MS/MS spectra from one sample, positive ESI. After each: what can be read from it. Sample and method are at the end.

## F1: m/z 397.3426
strong [above 50% of base peak]: [397.3425 [C23H45N2O3+ precursor], 131.0807 [C5H11N2O2+]]
medium [10-50%]: [114.0541 [C5H8NO2+]]
weak [below 10%]: [132.0832, 113.0699 [C5H9N2O+]]
Assignment: C23H45N2O3+; most likely C23H44N2O3 as [M+H]+. No structure assigned. Retention 440 s.
Possible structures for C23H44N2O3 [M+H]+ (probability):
16% CCCCCCCCCCCCCCCCCC(=O)NCCN1CCOC1=O (in silico)
84% not listed

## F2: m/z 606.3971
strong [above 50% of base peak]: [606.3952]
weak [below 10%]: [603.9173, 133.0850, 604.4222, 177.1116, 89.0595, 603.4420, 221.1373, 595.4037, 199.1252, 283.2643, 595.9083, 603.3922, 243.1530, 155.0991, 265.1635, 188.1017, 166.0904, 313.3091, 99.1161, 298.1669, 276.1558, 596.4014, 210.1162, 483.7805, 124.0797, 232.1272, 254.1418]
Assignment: Small ions: 99.1161 C7H15+, 89.0595 C4H9O2+. Retention 445 s.

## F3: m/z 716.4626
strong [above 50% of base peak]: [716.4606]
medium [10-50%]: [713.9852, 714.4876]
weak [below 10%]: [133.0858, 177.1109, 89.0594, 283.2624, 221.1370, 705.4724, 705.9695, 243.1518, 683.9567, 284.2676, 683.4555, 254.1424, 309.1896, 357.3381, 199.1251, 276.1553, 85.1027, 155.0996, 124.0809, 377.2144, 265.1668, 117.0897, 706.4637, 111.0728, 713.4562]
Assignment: Tentative composition C34H70NO12S+. A better scan would help confirm this. Retention 442 s.

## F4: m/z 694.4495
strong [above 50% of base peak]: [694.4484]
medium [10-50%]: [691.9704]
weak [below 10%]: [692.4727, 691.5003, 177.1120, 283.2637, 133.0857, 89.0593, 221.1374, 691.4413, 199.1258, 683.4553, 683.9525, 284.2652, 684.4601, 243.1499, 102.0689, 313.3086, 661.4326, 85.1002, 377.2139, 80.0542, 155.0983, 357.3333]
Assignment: Small ions: 133.0857 C6H13O3+, 89.0593 C4H9O2+. Retention 441 s.

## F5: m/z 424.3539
strong [above 50% of base peak]: [424.3522 [C24H46N3O3+ precursor], 158.0909, 141.0651 [C6H9N2O2+]]
medium [10-50%]: [113.0711 [C5H9N2O+], 130.0965 [C5H12N3O+]]
weak [below 10%]: [159.0959, 81.0698 [C6H9+], 123.1151, 396.3593 [C23H46N3O2+], 137.1330 [C10H17+], 267.2633, 142.0684, 405.3543, 95.0840, 157.1034, 311.3051, 411.8502, 189.1337, 310.3105, 83.0853, 262.2639, 102.0664, 407.2747, 171.0690, 323.2414, 131.0990, 335.2726, 161.1244]
Assignment: Tentative composition C24H46N3O3+. A better scan would help confirm this. Retention 435 s.

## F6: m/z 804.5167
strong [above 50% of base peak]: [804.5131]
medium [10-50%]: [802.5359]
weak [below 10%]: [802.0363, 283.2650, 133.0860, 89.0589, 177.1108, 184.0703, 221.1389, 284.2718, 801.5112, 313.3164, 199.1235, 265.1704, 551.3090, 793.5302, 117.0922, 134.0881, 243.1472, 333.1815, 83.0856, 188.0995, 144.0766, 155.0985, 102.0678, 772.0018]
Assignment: Small ions: 144.0766 C5H10N3O2+, 133.0860 C6H13O3+, 89.0589 C4H9O2+, 83.0856 C6H11+. Retention 436 s.

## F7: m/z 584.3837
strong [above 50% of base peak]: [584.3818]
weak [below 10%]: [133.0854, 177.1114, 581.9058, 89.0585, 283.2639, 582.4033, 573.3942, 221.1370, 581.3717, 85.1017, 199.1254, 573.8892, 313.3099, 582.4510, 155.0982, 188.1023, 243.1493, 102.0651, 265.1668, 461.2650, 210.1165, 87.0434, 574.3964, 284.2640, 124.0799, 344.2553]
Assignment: Small ions: 87.0434 C4H7O2+, 85.1017 C6H13+. Retention 446 s.

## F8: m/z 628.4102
strong [above 50% of base peak]: [628.4083 [C30H62NO10S+ precursor]]
weak [below 10%]: [625.9276, 177.1109 [C8H17O4+], 133.0857 [C6H13O3+], 626.4334, 89.0596 [C4H9O2+], 283.2629 [C18H35O2+], 221.1374 [C10H21O5+], 199.1252, 617.4070, 625.4003, 617.9279, 243.1521, 188.1043, 595.4071, 618.4239, 265.1651 [C12H25O6+], 144.0790, 102.0680, 333.1848 [C23H25O2+], 284.2674, 254.1389 [C13H20NO4+], 155.0983, 210.1168, 117.0878, 309.1914 [C14H29O7+], 85.1010 [C6H13+], 313.3073]
Assignment: Tentative composition C30H62NO10S+. A better scan would help confirm this. Retention 446 s.
Possible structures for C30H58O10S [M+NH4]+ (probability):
27% CCCCCCCCC=CCCCCCCCCOCCOCCOCCOCCOCCOC(=O)CS(=O)(=O)O
73% not listed

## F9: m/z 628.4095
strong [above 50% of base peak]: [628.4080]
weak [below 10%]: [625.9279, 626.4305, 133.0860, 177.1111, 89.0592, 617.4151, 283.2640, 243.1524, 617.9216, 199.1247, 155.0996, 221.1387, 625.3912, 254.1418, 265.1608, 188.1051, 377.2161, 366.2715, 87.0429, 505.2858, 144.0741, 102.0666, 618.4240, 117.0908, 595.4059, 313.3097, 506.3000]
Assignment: Tentative composition C30H62NO10S+. A better scan would help confirm this. Retention 447 s.

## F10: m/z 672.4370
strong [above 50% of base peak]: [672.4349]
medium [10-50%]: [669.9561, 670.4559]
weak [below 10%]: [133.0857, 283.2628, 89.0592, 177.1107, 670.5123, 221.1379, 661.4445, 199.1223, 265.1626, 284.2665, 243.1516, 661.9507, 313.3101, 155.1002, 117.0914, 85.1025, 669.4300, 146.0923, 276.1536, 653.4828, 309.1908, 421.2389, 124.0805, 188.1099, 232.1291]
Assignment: Small ions: 146.0923 C5H12N3O2+, 133.0857 C6H13O3+, 117.0914 C6H13O2+, 89.0592 C4H9O2+. Retention 442 s.

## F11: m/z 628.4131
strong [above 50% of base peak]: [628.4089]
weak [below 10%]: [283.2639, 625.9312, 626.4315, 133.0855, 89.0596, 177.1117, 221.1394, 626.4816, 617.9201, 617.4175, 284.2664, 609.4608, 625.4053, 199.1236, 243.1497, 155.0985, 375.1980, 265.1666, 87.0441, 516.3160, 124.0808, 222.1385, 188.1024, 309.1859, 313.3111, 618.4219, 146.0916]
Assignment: Small ions: 146.0916 C5H12N3O2+, 133.0855 C6H13O3+, 89.0596 C4H9O2+, 87.0441 C4H7O2+. Retention 444 s.

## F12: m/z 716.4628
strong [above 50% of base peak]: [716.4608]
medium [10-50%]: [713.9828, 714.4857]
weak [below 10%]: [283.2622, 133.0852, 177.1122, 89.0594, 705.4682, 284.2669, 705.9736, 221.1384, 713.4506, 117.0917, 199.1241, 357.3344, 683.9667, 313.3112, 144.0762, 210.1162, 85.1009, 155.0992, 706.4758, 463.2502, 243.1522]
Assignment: Tentative composition C34H70NO12S+. A better scan would help confirm this. Retention 440 s.

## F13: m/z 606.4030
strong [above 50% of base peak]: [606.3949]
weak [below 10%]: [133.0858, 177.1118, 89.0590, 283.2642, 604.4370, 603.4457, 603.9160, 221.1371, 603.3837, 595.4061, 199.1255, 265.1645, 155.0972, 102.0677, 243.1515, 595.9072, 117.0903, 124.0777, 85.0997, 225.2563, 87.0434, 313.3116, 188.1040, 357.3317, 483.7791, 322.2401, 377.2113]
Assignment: Small ions: 133.0858 C6H13O3+, 89.0590 C4H9O2+, 87.0434 C4H7O2+. Retention 445 s.

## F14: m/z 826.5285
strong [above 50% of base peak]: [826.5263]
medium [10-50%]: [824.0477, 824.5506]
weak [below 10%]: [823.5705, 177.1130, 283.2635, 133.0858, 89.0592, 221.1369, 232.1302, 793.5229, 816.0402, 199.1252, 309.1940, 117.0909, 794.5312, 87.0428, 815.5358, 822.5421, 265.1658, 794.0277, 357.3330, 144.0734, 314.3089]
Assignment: Small ions: 133.0858 C6H13O3+, 89.0592 C4H9O2+. Retention 436 s.

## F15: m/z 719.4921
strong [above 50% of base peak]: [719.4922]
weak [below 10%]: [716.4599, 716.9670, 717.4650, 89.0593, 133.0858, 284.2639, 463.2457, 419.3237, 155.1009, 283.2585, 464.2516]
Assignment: Tentative composition C36H72NaO12+. Retention 438 s.

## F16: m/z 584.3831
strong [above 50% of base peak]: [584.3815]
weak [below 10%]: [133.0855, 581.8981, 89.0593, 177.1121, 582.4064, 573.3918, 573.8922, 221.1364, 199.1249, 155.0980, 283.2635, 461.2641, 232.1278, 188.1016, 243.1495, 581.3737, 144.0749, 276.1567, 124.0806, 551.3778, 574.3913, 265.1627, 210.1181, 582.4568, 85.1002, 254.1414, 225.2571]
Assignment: Small ions: 133.0855 C6H13O3+, 89.0593 C4H9O2+. Retention 447 s.

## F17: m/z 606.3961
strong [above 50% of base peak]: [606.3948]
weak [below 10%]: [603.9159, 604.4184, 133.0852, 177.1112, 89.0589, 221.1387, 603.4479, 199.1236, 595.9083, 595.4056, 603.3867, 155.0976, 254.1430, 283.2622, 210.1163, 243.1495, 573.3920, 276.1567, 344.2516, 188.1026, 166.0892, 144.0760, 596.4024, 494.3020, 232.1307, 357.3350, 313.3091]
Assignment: Small ions: 144.0760 C5H10N3O2+, 89.0589 C4H9O2+. Retention 446 s.

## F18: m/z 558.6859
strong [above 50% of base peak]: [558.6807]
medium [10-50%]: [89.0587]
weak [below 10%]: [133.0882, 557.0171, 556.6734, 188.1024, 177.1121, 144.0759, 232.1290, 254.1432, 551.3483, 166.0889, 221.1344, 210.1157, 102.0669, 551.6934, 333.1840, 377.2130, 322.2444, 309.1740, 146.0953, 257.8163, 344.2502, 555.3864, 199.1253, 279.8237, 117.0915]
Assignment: Small ions: 144.0759 C5H10N3O2+, 117.0915 C6H13O2+. Retention 435 s.

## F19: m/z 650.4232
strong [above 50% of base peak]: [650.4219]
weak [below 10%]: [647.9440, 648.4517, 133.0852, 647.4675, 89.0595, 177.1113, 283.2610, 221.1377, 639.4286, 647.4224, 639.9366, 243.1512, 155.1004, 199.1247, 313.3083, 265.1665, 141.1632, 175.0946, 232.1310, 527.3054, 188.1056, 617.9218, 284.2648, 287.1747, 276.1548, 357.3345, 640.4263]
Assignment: Small ions: 141.1632 C10H21+, 89.0595 C4H9O2+. Retention 444 s.
